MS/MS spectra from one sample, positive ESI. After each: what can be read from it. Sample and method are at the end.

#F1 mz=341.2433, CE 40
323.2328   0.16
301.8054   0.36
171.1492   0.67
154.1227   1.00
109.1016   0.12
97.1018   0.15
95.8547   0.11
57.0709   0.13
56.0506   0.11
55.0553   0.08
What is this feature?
Fragments with one fitting formula: 109.1016 C8H13+, 97.1018 C7H13+. tR 10.3 min.

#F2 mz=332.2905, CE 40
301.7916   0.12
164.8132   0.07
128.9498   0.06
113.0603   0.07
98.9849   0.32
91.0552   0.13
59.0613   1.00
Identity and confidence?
Fragments with one fitting formula: 113.0603 C6H9O2+, 91.0552 C7H7+, 59.0613 C2H7N2+. tR 10.4 min.

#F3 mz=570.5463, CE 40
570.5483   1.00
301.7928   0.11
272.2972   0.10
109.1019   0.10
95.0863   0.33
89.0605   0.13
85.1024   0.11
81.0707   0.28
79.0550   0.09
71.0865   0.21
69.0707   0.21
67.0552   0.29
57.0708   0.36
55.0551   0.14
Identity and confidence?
Fragments with one fitting formula: 109.1019 C8H13+, 95.0863 C7H11+, 89.0605 C4H9O2+, 81.0707 C6H9+, 79.0550 C6H7+, 71.0865 C5H11+, 69.0707 C5H9+, 67.0552 C5H7+, 57.0708 C4H9+, 55.0551 C4H7+. tR 10.5 min.

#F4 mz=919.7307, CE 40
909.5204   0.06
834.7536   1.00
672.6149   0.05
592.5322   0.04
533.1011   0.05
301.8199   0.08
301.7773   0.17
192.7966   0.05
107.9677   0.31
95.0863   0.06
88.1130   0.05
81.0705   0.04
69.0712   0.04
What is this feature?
Fragments with one fitting formula: 95.0863 C7H11+, 88.1130 C5H14N+. tR 10.5 min.

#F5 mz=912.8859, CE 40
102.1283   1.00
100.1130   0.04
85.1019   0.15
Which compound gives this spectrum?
Fragments with one fitting formula: 102.1283 C6H16N+, 85.1019 C6H13+. tR 10.5 min.

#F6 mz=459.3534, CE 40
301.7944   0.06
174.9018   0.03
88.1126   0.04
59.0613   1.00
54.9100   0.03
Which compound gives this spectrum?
Tentative formulas, best first: C23H47N4O5+ (score 0.58, explains 67%). The first would be C23H46N4O5 as [M+H]+. If C23H47N4O5+: peaks explained: 88.1126 C5H14N+, 59.0613 C2H7N2+. tR 10.5 min.

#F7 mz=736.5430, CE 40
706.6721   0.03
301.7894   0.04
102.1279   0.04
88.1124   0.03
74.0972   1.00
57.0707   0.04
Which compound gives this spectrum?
Tentative formulas, best first: C46H75NO4P+ (score 0.21, explains 80%). Fragments with one fitting formula: 74.0972 C4H12N+. tR 10.7 min.

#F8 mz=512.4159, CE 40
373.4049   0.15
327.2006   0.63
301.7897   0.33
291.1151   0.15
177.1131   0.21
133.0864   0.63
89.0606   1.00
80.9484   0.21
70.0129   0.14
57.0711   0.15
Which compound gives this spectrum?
Ion formula probably C26H58NO8+. This spectrum alone may not be enough to confirm it. tR 10.8 min.
Assigned peaks: 177.1131 C8H17O4+ | 133.0864 C6H13O3+ | 89.0606 C4H9O2+ | 57.0711 C4H9+
Possible structures for C26H54O8 [M+NH4]+ (probability): 0.44 Dodecylheptaglycol, CCCCCCCCCCCCOCCOCCOCCOCCOCCOCCOCCO | 0.56 none of these

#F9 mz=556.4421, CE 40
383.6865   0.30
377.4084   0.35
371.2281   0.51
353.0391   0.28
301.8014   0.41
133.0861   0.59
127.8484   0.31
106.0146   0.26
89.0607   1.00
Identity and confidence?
Ion formula probably C28H62NO9+. tR 10.9 min.

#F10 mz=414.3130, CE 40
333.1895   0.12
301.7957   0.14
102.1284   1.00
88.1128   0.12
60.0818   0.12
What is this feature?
Tentative formulas, best first: C23H45NO3P+ (score 0.08, explains 56%). Fragments with one fitting formula: 102.1284 C6H16N+, 88.1128 C5H14N+. tR 10.9 min.

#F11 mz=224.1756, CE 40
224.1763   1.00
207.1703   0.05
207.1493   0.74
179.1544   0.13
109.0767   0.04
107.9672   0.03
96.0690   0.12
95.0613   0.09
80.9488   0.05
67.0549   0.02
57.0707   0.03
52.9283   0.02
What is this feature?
Ion formula probably C12H22N3O+. This spectrum alone may not be enough to confirm it. tR 11.2 min.

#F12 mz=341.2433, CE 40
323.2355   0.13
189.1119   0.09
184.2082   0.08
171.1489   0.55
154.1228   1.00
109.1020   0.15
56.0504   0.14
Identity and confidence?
Ion formula probably C18H33N2O4+. tR 11.3 min.
Assigned peaks: 323.2355 C18H31N2O3+ (loss of H2O) | 154.1228 C9H16NO+ | 109.1020 C8H13+ | 56.0504 C3H6N+

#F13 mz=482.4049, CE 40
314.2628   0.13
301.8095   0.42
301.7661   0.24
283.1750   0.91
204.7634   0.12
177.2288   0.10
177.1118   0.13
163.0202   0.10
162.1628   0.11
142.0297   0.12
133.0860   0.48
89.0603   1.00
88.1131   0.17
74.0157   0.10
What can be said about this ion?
Ion formula probably C25H56NO7+. This spectrum alone may not be enough to confirm it. tR 11.4 min.

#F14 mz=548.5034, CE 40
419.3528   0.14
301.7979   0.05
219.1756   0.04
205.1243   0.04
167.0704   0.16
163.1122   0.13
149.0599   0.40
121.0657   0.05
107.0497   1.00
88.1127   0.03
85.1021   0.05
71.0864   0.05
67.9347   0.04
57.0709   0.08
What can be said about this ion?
Likely Irganox 1076, CCCCCCCCCCCCCCCCCCOC(=O)CCc1cc(C(C)(C)C)c(O)c(C(C)(C)C)c1 or a close isomer (C35H62O3, [M+NH4]+). tR 11.4 min.
Assigned peaks: 219.1756 C15H23O+ | 205.1243 C13H17O2+ | 167.0704 C9H11O3+ | 163.1122 C11H15O+ | 149.0599 C9H9O2+ | 121.0657 C8H9O+ | 107.0497 C7H7O+ | 85.1021 C6H13+ | 71.0864 C5H11+ | 57.0709 C4H9+
Possible structures for C35H62O3 [M+NH4]+ (probability): 0.82 Irganox 1076, CCCCCCCCCCCCCCCCCCOC(=O)CCc1cc(C(C)(C)C)c(O)c(C(C)(C)C)c1 | 0.18 none of these

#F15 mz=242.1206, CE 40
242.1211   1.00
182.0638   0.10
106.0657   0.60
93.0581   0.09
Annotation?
Ion C12H20NO2S+, likely [M+H]+ of C12H19NO2S; structure open. tR 11.5 min.
Assigned peaks: 242.1211 C12H20NO2S+ precursor | 182.0638 C9H12NOS+ (loss of C3H8O) | 106.0657 C7H8N+ | 93.0581 C6H7N+•

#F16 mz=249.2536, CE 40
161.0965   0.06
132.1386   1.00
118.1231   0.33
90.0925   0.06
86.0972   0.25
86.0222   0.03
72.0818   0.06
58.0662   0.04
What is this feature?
Fragments with one fitting formula: 132.1386 C7H18NO+, 118.1231 C6H16NO+, 90.0925 C4H12NO+. tR 11.5 min.

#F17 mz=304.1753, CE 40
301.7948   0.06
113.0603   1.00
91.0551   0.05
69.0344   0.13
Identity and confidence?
Likely C=C(C)C(=O)OCCOCCOCCOC(=O)C(=C)C (C14H22O6, [M+NH4]+). Class: Carboxylic acids and derivatives. tR 12.1 min.
Assigned peaks: 113.0603 C6H9O2+ | 91.0551 C7H7+ | 69.0344 C4H5O+
Possible structures for C14H22O6 [M+NH4]+ (probability): 0.75 C=C(C)C(=O)OCCOCCOCCOC(=O)C(=C)C | 0.25 none of these

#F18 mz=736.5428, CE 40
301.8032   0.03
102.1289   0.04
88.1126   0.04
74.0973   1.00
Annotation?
Tentative formulas, best first: C46H75NO4P+ (score 0.17, explains 74%). Fragments with one fitting formula: 74.0973 C4H12N+. tR 12.7 min.

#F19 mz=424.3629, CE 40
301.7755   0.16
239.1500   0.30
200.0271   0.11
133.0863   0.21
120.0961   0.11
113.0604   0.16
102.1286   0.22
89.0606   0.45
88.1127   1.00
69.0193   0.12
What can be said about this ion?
Ion formula probably C22H50NO6+. Class: Organooxygen compounds. tR 12.7 min.
Assigned peaks: 239.1500 C10H23O6+ | 113.0604 C6H9O2+

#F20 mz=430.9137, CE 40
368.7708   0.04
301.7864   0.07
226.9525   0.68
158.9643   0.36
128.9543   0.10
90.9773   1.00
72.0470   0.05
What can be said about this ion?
Likely inorganic or metal-containing ion. tR 12.8 min.

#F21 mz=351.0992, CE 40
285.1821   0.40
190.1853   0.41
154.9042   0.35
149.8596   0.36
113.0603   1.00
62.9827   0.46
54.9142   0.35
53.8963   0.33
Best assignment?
The ion is C19H20KO4+. Another ion of the same compound would help confirm this. Much of the strong signal is not assigned to this ion. tR 12.8 min.

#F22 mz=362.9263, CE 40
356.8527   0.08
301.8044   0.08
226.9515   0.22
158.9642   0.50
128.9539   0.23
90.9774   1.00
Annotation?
Likely inorganic or metal-containing ion. tR 12.8 min.

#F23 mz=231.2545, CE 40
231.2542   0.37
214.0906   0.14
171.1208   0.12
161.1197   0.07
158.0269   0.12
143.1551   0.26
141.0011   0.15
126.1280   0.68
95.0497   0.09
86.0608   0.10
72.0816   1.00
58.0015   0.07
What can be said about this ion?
Tentative formulas, best first: C12H31N4+ (score 0.28, explains 48%). Fragments with one fitting formula: 143.1551 C8H19N2+, 72.0816 C4H10N+. tR 12.8 min.

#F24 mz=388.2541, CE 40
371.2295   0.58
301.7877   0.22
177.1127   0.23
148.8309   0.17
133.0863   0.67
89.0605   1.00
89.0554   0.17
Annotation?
Likely Octaethylene glycol, OCCOCCOCCOCCOCCOCCOCCOCCO (C16H34O9, [M+NH4]+). tR 12.9 min.
Assigned peaks: 371.2295 C16H35O9+ (loss of NH3) | 177.1127 C8H17O4+ | 133.0863 C6H13O3+ | 89.0605 C4H9O2+
Possible structures for C16H34O9 [M+NH4]+ (probability): 0.89 Octaethylene glycol, OCCOCCOCCOCCOCCOCCOCCOCCO | 0.11 none of these

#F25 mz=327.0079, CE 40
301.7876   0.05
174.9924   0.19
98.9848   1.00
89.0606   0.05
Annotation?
The ion is C9H19Cl3O4P+. tR 13.6 min.

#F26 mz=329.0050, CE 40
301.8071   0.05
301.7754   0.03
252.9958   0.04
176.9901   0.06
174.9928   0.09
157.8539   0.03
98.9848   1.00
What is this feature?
Ion formula probably C9H19Cl3O4P+. Class: Organic phosphoric acids and derivatives. The selected precursor is its M+2 isotope peak. tR 13.7 min.

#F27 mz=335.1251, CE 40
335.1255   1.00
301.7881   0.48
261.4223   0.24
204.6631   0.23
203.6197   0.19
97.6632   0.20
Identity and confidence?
The ion is C19H20NaO4+. Another ion of the same compound would help confirm this. Much of the strong signal is not assigned to this ion. tR 13.8 min.

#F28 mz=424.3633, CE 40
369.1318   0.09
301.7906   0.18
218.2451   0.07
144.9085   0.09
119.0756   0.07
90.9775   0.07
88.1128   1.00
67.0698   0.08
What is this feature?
The ion is C22H50NO6+. Class: Organooxygen compounds. This scan alone may not settle the call. tR 14.2 min.

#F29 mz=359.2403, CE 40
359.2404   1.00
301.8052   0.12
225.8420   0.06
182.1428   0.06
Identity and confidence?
The ion is C17H36NaO6+. Another ion of the same compound would help confirm this. tR 14.2 min.

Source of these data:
Instrument: Thermo Q Exactive HF hybrid Orbitrap
Run type: blank
Title: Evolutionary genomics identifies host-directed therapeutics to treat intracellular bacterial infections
